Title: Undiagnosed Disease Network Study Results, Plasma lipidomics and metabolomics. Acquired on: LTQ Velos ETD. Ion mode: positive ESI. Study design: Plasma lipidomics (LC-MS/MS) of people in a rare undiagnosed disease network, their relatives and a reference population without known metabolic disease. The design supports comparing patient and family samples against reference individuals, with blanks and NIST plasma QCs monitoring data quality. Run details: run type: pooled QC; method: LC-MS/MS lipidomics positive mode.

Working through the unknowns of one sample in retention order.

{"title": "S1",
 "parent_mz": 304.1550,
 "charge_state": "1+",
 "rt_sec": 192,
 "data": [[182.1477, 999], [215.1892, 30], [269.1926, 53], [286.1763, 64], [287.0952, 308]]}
Best ion formula, uncertain: C17H22NO4+. A better scan would help confirm this.

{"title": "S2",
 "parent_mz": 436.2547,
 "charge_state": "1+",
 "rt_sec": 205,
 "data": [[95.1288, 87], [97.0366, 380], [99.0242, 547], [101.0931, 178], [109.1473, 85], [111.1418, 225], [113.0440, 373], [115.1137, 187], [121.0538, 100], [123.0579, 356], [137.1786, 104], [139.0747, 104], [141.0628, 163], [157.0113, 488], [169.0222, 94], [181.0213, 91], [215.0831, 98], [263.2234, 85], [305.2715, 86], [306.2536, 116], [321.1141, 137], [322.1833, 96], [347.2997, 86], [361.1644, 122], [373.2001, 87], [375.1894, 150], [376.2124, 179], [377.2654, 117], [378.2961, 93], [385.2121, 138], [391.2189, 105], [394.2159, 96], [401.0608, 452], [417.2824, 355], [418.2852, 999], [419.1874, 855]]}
Best ion formula, uncertain: C20H38NO9+. A better scan would help confirm this.

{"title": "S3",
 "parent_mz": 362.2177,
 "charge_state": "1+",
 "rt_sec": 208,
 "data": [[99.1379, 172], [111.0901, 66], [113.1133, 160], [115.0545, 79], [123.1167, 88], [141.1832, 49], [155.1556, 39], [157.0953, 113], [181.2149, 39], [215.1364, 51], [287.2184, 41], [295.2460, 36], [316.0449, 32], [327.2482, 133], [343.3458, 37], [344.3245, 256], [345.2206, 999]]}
Best ion formula, uncertain: C17H32NO7+. A better scan would help confirm this. Much of the strong signal is not assigned to this ion.

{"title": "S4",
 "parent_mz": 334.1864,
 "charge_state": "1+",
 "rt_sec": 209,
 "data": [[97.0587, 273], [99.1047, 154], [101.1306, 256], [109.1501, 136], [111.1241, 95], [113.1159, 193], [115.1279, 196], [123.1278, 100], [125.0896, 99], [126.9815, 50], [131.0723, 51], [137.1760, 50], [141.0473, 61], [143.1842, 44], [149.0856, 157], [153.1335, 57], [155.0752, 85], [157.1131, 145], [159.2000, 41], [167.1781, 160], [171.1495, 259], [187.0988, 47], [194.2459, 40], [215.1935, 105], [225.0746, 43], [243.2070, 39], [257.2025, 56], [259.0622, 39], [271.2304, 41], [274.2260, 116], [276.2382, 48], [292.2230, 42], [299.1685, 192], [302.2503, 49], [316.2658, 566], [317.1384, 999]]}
Best ion formula, uncertain: C15H28NO7+. A better scan would help confirm this. Much of the strong signal is not assigned to this ion.

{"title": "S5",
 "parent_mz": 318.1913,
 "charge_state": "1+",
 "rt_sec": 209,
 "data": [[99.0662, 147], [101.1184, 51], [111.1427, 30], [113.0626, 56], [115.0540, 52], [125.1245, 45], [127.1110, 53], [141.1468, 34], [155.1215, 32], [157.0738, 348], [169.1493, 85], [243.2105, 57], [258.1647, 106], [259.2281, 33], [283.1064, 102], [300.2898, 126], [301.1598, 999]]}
Composition C15H28NO6+; not identified further. A better scan would help confirm this.

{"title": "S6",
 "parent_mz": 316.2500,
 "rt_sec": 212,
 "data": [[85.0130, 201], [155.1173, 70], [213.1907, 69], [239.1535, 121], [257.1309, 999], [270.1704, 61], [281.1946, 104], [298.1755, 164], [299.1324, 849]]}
Best ion formula, uncertain: C17H34NO4+. A better scan would help confirm this.

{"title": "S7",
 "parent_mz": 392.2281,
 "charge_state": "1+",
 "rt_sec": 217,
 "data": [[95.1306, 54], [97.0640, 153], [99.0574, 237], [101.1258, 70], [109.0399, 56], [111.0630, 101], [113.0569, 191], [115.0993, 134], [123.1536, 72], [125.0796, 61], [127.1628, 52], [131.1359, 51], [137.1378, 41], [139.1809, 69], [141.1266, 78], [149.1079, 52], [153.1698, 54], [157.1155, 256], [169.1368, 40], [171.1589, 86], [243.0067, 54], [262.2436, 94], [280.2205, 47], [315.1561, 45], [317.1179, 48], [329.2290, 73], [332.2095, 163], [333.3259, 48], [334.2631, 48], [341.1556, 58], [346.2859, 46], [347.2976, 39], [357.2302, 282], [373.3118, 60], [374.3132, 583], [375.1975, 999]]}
Low-mass fragments fit 149.1079 C9H13N2+, 109.0399 C5H5N2O+.

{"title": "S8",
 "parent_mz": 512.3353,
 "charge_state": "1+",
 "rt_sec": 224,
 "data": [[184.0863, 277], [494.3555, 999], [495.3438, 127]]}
Best ion formula, uncertain: C24H51NO8P+. A better scan would help confirm this. Much of the strong signal is not assigned to this ion.

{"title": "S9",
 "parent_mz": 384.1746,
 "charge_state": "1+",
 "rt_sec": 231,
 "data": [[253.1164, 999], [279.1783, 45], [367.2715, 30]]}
Composition C21H26N3O2S+; not identified further. A better scan would help confirm this.

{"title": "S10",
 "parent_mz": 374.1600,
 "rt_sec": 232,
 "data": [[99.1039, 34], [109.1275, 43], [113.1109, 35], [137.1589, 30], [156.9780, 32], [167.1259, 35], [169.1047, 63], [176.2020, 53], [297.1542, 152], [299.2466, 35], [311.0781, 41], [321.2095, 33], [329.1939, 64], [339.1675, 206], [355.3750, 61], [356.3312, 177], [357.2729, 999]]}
Best ion formula, uncertain: C20H24NO6+. A better scan would help confirm this.

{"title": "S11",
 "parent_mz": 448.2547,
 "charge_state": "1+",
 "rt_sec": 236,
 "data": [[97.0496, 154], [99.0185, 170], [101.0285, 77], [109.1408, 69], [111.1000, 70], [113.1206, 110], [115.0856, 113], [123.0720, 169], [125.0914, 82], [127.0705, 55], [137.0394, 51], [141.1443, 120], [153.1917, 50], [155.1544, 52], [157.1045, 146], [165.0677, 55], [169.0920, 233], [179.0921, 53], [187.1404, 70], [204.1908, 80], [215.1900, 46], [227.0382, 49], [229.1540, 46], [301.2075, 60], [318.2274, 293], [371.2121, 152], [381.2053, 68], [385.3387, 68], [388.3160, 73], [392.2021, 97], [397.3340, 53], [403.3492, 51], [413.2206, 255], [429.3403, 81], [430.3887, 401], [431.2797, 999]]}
Low-mass fragments fit 155.1544 C9H19N2+, 99.0185 C3H3N2O2+.

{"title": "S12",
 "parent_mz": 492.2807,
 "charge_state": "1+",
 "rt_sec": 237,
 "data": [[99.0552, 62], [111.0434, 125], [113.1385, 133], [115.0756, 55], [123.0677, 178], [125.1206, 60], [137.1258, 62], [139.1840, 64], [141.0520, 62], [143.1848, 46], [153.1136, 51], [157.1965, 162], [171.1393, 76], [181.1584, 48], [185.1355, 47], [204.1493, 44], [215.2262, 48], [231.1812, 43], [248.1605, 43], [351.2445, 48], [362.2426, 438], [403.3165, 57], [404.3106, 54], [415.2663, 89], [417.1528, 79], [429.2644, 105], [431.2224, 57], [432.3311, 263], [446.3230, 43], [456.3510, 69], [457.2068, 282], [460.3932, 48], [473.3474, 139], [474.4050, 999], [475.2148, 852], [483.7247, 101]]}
Best ion formula, uncertain: C23H42NO10+. A better scan would help confirm this.

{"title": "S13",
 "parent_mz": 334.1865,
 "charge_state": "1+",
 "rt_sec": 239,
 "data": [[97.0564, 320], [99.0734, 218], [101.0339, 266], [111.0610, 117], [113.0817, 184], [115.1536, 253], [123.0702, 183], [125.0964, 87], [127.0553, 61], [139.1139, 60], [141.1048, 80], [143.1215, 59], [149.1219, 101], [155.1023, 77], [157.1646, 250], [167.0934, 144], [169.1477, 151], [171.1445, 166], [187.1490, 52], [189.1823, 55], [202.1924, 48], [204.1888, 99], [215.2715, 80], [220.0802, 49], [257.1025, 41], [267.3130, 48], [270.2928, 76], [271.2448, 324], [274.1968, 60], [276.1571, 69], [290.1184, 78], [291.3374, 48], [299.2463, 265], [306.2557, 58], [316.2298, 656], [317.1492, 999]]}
Best ion formula, uncertain: C15H28NO7+. A better scan would help confirm this.

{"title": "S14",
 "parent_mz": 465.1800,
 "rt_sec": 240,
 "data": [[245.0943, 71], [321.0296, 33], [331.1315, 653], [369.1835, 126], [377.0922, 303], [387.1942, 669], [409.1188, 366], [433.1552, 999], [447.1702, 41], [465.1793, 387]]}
Neutral losses: CH4O to 433.1552, C4H8 to 409.1188. Ranked ion formulas (unconfirmed): C20H35O8P2+ (score 0.59, explains 100%). If right, neutral C20H34O8P2, [M+H]+. Under C20H35O8P2+: peaks explained: 447.1702 C20H33O7P2+, 433.1552 C19H31O7P2+, 409.1188 C16H27O8P2+, 377.0922 C15H23O7P2+, 369.1835 C19H30O5P+, 245.0943 C11H18O4P+.

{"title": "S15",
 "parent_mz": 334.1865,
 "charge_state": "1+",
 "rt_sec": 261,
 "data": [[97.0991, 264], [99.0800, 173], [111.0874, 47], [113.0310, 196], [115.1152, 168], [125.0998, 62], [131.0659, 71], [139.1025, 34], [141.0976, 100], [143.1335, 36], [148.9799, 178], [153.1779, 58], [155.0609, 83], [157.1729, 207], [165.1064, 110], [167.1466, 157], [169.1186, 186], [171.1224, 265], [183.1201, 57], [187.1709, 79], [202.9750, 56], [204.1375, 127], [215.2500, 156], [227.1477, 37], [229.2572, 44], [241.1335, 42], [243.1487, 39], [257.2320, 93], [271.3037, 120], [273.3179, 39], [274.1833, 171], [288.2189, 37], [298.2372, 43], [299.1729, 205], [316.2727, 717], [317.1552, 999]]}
Best ion formula, uncertain: C15H28NO7+. A better scan would help confirm this.

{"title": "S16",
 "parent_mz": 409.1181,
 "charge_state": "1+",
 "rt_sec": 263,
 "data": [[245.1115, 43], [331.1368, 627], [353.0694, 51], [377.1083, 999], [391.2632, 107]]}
Likely metal adduct ion. A better scan would help confirm this. Confidence 0.79.
